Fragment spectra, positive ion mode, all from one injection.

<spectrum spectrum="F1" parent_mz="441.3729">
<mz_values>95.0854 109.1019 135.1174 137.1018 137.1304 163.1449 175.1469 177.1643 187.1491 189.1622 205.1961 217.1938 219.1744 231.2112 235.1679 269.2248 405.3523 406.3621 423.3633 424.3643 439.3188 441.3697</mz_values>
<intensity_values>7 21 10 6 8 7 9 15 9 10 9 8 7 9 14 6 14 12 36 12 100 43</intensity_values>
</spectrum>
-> Losses from the precursor: 2 H2O to 405.3523. The ion is C30H49O2+. A better scan would help confirm this. Elutes at 7.4 min.

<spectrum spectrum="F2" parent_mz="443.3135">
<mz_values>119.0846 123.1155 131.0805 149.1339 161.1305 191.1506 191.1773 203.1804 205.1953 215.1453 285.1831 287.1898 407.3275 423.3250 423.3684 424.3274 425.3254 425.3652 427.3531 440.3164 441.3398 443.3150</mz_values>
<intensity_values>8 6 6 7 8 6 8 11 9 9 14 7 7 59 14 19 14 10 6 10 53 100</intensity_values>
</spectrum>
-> By mass alone: 131.0805 C5H11N2O2+, 119.0846 C9H11+. Elutes at 7.3 min.

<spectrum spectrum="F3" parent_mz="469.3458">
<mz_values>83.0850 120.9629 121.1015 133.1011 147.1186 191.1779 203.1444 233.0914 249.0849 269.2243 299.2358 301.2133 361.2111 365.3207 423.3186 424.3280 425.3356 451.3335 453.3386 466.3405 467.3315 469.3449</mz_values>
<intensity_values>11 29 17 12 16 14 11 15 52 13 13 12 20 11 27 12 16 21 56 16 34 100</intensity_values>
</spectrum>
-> Losses from the precursor: H2O to 451.3335. By mass alone: 133.1011 C10H13+, 121.1015 C9H13+, 83.0850 C6H11+. Elutes at 7.5 min.

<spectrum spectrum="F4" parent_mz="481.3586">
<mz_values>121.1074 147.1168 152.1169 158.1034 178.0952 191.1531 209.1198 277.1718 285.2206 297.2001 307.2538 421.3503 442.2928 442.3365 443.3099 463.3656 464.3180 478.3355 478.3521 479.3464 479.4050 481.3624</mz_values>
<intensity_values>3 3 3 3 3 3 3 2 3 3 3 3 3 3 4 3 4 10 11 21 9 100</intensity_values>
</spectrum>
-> By mass alone: 147.1168 C11H15+. Elutes at 7.5 min.

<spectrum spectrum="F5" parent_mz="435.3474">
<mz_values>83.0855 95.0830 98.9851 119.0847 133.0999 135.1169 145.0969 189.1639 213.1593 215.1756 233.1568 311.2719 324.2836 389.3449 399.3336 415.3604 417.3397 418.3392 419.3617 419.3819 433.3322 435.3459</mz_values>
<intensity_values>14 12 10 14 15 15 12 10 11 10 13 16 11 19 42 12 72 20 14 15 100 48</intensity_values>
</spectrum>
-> Peaks explained: 135.1169 C10H15+, 119.0847 C9H11+. Ion formula probably C27H47O4+. Elutes at 7.5 min.

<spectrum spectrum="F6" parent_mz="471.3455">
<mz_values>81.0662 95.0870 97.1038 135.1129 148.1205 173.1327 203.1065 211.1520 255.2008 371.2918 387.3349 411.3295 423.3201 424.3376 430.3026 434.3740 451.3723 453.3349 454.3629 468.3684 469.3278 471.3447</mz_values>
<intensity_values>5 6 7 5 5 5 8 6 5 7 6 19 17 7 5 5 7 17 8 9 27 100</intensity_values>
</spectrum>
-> Losses from the precursor: H2O to 453.3349. Ion formula probably C30H47O4+. A better scan would help confirm this. Elutes at 7.3 min.

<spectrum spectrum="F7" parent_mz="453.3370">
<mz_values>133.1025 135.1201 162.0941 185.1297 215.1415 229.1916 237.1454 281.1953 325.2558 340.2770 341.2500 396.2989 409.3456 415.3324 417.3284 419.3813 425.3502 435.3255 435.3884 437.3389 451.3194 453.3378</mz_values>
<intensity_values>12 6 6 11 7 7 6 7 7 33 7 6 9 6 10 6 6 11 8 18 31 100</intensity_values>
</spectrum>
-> Losses from the precursor: H2O to 435.3255, CO2 to 409.3456. Assigned ions: 435.3255 C30H43O2+, 409.3456 C29H45O+. The ion is C30H45O3+. Elutes at 7.2 min.

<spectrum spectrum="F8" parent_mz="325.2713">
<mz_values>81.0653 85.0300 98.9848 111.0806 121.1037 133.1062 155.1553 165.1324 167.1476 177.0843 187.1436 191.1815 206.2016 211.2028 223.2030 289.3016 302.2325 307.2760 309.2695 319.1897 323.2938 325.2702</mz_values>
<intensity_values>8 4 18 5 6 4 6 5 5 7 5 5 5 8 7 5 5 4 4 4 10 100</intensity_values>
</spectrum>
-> The ion is C18H38NaO3+. This ion alone may not settle the call. Elutes at 7.2 min.

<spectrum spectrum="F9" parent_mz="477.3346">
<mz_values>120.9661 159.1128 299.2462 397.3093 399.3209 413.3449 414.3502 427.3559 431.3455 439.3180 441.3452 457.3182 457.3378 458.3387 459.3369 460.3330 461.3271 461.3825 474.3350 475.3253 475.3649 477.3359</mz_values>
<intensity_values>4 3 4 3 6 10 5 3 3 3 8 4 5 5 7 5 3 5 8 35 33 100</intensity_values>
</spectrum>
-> By mass alone: 159.1128 C7H15N2O2+. Elutes at 7.4 min.

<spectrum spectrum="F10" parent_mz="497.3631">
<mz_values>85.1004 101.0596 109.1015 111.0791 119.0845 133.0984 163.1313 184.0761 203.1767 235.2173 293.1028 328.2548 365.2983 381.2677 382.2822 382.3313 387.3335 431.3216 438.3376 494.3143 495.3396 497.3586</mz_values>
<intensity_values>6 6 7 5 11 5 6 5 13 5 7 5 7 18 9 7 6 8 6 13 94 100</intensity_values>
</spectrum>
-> By mass alone: 109.1015 C8H13+, 101.0596 C5H9O2+, 85.1004 C6H13+. Elutes at 7.3 min.

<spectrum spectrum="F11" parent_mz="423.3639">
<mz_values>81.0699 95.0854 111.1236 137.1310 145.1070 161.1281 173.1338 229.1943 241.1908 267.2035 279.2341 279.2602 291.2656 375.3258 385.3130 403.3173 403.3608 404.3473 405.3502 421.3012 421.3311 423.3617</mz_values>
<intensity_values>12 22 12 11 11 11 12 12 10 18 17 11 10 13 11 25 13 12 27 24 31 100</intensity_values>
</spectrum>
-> By mass alone: 161.1281 C7H17N2O2+, 95.0854 C7H11+, 81.0699 C6H9+. Elutes at 7.4 min.

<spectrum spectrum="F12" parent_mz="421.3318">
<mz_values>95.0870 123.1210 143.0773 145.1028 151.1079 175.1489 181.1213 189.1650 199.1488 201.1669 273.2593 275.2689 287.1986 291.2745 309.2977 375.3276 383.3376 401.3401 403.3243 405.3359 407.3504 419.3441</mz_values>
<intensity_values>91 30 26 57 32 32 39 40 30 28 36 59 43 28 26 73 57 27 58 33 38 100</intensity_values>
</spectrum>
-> Ion formula probably C26H45O4+. Elutes at 7.5 min.

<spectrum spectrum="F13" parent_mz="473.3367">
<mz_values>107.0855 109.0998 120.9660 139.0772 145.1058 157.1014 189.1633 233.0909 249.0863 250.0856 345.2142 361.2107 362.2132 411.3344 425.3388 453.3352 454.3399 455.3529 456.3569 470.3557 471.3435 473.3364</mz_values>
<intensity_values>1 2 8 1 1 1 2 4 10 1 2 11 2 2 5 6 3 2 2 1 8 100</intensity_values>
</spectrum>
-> Ion formula probably C24H51NaO5P+. Elutes at 7.4 min.

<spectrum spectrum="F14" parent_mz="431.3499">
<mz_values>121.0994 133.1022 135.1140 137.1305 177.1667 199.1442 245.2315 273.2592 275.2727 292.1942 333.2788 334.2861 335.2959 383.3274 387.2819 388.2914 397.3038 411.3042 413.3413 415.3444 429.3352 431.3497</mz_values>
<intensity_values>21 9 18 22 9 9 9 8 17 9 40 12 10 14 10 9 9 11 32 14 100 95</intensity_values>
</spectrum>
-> The ion is C28H47O3+. A better scan would help confirm this. Elutes at 7.2 min.

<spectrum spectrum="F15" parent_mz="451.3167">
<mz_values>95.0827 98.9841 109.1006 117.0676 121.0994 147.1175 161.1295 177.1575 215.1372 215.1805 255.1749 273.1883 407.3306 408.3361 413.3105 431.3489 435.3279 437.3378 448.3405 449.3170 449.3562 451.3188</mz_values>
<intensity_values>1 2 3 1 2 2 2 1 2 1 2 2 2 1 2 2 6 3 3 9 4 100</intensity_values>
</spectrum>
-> By mass alone: 109.1006 C8H13+. Elutes at 7.4 min.

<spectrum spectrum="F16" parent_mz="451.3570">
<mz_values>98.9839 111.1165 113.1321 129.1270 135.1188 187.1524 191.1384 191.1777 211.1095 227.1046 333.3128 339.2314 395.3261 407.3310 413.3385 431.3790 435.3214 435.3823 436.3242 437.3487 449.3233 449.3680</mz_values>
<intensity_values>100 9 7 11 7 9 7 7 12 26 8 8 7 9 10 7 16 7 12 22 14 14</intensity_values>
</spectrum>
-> Ion formula probably C31H47O2+. Elutes at 7.4 min.

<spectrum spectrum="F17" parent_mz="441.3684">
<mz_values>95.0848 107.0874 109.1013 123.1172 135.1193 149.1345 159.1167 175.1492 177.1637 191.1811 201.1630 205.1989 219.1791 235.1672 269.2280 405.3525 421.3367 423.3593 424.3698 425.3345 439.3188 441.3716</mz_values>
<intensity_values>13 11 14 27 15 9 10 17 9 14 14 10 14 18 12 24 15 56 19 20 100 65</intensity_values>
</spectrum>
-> By mass alone: 159.1167 C12H15+, 123.1172 C9H15+, 109.1013 C8H13+, 95.0848 C7H11+. Elutes at 7.4 min.

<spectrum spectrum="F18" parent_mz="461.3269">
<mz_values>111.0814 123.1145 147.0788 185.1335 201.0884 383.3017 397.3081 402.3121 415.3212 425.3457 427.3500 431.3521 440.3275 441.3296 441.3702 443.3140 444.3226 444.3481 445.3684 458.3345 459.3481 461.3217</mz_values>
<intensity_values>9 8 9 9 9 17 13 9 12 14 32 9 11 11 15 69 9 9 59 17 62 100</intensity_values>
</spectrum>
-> Losses from the precursor: CH2O2 to 415.3212. Elutes at 7.4 min.

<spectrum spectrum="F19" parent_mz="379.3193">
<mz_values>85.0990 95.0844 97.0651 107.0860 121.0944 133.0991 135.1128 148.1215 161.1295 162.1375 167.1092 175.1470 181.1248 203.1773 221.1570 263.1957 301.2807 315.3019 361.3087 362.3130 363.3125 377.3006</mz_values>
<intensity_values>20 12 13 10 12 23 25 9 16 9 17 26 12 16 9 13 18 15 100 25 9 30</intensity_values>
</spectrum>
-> Losses from the precursor: H2O to 361.3087, CH2O2 + H2O to 315.3019. Ion formula probably C24H43O3+. A better scan would help confirm this. Much of the strong signal is not assigned to this ion. Elutes at 7.4 min.

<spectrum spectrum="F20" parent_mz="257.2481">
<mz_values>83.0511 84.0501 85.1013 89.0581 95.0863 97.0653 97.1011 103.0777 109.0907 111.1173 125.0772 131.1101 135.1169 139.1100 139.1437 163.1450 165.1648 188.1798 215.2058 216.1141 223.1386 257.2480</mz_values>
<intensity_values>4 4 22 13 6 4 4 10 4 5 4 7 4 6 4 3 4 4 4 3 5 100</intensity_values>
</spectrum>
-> Likely formula C16H32O2 ([M+H]+, ion C16H33O2+). Elutes at 7.4 min.

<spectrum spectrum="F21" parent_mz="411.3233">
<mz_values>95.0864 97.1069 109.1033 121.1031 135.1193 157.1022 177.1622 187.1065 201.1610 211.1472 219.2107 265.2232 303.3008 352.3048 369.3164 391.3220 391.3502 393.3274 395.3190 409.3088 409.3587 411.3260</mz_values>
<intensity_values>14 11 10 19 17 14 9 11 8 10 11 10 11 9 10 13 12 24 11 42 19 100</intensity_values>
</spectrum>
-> Ion formula probably C28H43O2+. A better scan would help confirm this. Elutes at 7.2 min.

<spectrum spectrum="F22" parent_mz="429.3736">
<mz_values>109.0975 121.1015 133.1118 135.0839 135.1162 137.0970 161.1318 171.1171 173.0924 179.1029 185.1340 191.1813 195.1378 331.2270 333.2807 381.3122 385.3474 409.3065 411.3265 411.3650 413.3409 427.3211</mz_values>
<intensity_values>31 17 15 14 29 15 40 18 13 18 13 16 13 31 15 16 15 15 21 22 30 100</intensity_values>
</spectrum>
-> Assigned ions: 413.3409 C28H45O2+, 161.1318 C12H17+, 135.1162 C10H15+. Ion formula probably C29H49O2+. Elutes at 7.3 min.
